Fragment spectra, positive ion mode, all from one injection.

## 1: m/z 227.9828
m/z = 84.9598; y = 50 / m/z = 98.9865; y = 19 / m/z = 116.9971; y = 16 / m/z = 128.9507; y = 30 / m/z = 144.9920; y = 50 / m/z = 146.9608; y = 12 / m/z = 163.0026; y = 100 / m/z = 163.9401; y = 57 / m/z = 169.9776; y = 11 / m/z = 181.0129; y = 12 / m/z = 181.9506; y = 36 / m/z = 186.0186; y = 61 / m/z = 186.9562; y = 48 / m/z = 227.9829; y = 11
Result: Likely inorganic or metal-containing ion. tR 165 s.

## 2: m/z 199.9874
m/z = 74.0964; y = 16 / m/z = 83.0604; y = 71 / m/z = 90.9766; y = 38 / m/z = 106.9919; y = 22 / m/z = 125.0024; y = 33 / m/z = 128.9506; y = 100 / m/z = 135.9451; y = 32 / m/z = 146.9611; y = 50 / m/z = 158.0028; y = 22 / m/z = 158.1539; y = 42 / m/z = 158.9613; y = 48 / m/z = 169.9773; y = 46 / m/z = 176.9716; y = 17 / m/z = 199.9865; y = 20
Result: Reads as iron adduct ion (FeC5H8N2O3+). A better scan would help confirm this. tR 166 s.

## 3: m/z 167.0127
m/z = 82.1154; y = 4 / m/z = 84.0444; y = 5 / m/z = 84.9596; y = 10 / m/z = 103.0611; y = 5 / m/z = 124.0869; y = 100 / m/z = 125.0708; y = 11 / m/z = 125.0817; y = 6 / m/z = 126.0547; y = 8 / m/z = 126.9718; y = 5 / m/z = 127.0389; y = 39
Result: Unknown. tR 167 s.

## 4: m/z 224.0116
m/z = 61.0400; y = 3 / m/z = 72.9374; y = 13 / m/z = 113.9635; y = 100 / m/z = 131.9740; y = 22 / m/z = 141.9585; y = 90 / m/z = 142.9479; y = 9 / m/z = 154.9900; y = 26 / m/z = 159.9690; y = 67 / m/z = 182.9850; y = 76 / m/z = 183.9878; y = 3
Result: Likely inorganic or metal-containing ion. tR 168 s.

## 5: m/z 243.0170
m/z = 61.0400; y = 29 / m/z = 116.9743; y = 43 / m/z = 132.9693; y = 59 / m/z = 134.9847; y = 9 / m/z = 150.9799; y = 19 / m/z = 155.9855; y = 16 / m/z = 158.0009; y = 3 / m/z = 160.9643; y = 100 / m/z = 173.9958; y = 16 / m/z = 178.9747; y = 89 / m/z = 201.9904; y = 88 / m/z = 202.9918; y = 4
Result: Likely inorganic or metal-containing ion. tR 169 s.

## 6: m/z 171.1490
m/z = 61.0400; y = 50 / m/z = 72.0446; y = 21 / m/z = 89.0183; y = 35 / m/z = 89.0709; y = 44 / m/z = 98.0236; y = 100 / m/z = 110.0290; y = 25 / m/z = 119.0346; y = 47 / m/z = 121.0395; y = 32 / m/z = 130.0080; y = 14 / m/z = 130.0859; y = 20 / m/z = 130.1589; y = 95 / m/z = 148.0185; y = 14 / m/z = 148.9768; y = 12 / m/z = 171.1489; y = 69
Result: Ion formula probably C9H19N2O+. The call may need more than this one scan. Much of the strong signal is not assigned to this ion. tR 170 s.

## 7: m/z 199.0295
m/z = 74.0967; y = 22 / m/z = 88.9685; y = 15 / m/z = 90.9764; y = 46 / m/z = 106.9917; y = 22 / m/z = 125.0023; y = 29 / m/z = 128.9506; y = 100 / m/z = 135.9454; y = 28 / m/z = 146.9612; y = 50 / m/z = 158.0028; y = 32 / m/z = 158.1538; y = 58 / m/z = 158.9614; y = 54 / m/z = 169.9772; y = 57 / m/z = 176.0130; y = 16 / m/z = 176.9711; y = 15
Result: Reads as iron adduct ion (FeC7H13NO2+). tR 172 s.

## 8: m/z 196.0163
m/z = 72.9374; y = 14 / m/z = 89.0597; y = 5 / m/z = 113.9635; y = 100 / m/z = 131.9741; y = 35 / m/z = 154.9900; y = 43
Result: Likely inorganic or metal-containing ion. tR 174 s.

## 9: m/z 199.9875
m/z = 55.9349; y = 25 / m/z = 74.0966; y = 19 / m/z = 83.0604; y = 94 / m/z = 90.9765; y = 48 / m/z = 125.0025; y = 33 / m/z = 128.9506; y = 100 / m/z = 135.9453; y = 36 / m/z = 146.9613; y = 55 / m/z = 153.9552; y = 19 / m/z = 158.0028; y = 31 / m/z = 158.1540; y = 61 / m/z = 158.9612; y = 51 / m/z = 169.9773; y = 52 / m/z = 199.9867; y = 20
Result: Reads as iron adduct ion (FeC5H8N2O3+). tR 177 s.

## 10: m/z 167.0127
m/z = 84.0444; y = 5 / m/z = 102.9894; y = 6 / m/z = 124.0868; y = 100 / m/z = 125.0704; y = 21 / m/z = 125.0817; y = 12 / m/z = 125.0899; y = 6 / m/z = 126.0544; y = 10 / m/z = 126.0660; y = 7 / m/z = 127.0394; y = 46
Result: Not annotated. tR 177 s.

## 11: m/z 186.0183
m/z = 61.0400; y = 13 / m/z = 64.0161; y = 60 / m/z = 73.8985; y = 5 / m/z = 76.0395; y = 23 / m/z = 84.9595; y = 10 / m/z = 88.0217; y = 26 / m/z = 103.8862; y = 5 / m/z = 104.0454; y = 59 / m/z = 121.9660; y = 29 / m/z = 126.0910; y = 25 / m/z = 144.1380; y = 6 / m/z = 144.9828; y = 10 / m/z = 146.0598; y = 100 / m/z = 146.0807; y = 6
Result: Ion formula probably C5H9NNaO3S+. Another ion of the same compound would help confirm this. tR 178 s.

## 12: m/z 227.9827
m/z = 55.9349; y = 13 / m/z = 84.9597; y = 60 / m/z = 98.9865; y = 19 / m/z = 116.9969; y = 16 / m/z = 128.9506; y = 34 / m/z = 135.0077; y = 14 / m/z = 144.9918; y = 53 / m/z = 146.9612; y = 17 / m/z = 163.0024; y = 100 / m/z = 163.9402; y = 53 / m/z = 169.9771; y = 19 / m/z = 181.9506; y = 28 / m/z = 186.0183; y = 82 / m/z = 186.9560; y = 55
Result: Likely inorganic or metal-containing ion. tR 182 s.

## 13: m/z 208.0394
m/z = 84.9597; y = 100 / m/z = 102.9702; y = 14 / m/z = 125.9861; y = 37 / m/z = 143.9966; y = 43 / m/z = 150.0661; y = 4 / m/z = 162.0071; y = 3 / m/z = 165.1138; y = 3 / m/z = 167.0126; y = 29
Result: Reads as calcium adduct ion (CaC7H10N3O2+). tR 185 s.

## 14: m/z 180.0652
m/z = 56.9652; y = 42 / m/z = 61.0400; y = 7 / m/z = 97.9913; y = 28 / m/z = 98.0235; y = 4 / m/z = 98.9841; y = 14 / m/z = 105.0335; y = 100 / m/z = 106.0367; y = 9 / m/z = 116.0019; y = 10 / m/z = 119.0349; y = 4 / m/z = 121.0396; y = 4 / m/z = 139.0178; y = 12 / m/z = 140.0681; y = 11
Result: Ion formula C9H10NO3+; adduct and structure open. Much of the strong signal is not assigned to this ion. tR 187 s.

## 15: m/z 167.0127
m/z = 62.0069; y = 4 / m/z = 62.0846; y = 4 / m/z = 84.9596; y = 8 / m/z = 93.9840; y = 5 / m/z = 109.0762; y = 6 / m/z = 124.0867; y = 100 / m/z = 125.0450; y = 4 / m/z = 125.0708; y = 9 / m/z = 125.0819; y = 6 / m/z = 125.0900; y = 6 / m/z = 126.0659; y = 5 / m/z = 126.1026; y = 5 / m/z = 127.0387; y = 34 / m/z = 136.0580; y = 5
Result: Reads as iron adduct ion (FeC5H12ONa+). A better scan would help confirm this. tR 188 s.

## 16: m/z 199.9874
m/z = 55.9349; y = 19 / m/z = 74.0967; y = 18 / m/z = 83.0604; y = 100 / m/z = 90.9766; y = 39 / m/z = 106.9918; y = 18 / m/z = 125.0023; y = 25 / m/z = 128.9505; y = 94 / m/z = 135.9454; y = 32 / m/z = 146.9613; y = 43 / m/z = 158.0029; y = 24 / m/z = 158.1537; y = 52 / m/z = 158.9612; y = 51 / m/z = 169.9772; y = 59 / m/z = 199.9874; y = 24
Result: Reads as iron adduct ion (FeC5H8N2O3+). tR 188 s.

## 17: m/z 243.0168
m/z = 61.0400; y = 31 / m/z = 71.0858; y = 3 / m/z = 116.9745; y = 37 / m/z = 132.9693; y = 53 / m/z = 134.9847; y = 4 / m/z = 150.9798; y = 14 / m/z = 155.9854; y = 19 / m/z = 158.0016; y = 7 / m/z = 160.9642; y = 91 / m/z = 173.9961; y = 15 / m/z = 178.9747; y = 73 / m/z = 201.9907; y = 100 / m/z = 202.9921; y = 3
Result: Likely inorganic or metal-containing ion. tR 189 s.

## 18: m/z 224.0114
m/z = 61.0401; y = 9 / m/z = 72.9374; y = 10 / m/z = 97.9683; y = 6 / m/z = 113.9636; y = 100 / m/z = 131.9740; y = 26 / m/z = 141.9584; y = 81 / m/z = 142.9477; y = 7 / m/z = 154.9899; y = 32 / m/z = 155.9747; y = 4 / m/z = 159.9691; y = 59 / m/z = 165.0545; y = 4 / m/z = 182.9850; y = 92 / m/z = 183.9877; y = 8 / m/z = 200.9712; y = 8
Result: Likely inorganic or metal-containing ion. tR 190 s.

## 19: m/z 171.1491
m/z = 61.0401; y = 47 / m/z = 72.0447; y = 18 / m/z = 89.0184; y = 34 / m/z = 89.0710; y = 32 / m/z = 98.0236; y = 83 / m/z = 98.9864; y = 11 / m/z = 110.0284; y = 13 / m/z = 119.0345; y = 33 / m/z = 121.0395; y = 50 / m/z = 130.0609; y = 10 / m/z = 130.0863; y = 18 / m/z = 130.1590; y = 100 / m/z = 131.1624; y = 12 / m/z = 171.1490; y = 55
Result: Ion formula probably C9H19N2O+. The call may need more than this one scan. Much of the strong signal is not assigned to this ion. tR 191 s.

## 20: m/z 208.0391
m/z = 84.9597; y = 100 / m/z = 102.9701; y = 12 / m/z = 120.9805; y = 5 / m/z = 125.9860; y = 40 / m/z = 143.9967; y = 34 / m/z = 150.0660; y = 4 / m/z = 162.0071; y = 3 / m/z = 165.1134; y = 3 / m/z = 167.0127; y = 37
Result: Reads as calcium adduct ion (CaC7H10N3O2+). tR 195 s.

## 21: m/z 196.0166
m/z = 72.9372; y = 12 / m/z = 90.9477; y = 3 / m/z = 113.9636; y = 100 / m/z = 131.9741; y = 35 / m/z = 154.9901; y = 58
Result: Likely inorganic or metal-containing ion. tR 196 s.

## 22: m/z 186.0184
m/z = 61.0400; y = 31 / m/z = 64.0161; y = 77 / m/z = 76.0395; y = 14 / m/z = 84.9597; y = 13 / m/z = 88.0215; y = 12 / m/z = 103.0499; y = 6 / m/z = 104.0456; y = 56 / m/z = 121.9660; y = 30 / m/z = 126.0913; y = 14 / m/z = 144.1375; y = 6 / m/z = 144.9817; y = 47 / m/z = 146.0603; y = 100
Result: Unassigned. tR 199 s.

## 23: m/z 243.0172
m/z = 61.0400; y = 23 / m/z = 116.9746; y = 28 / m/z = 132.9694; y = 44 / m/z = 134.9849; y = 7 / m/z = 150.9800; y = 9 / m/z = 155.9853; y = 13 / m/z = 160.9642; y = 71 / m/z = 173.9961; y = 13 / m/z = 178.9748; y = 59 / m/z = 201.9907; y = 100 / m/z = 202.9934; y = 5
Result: Likely inorganic or metal-containing ion. tR 199 s.

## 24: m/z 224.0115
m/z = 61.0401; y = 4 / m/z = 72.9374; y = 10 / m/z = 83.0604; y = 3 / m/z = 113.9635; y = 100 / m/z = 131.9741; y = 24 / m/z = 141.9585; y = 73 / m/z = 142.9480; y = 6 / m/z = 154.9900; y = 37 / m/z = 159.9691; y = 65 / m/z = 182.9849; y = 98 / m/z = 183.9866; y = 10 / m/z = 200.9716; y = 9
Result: Likely inorganic or metal-containing ion. tR 200 s.

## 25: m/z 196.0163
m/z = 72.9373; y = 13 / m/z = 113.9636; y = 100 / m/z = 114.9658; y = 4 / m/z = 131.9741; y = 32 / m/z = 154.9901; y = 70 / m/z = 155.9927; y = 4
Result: Likely inorganic or metal-containing ion. tR 206 s.

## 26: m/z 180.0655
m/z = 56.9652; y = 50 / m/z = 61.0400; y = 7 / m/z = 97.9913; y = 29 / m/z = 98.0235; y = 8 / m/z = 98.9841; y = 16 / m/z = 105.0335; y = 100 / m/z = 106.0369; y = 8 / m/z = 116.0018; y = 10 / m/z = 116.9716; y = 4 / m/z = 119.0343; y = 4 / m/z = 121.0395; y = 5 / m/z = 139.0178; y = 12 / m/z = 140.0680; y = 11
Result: Ion formula C9H10NO3+; adduct and structure open. Much of the strong signal is not assigned to this ion. tR 208 s.

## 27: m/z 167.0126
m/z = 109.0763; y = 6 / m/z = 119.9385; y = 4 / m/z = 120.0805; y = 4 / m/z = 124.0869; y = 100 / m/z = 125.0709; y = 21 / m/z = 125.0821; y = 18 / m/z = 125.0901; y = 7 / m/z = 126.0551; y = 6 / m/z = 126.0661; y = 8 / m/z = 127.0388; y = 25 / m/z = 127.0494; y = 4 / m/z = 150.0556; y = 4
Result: Reads as iron adduct ion (FeC5H12ONa+). A better scan would help confirm this. tR 208 s.

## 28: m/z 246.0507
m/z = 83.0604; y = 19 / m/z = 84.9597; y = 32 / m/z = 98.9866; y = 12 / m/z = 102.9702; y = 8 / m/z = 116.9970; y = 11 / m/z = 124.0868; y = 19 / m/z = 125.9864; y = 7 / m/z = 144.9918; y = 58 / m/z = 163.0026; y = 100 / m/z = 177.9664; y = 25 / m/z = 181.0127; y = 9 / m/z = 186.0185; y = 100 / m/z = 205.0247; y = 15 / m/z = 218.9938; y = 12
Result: No confident match or formula. tR 209 s.

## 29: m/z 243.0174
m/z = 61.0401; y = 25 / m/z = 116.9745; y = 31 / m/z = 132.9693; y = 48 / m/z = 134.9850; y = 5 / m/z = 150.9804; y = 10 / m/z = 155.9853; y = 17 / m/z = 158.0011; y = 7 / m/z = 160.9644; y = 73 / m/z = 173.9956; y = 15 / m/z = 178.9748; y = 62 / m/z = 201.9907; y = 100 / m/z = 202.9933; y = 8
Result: Likely inorganic or metal-containing ion. tR 209 s.

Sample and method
Instrument: Q Exactive
Study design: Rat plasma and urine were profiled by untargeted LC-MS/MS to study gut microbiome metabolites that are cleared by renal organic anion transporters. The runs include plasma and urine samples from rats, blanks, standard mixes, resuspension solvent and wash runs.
Preparation in this study: Thermo Q Exactive, C18 reversed-phase UHPLC, positive polarity LC-MS/MS, 5 uL injection.
This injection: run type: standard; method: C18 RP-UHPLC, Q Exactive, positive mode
Keywords: Urine, Plasma, metabolomics
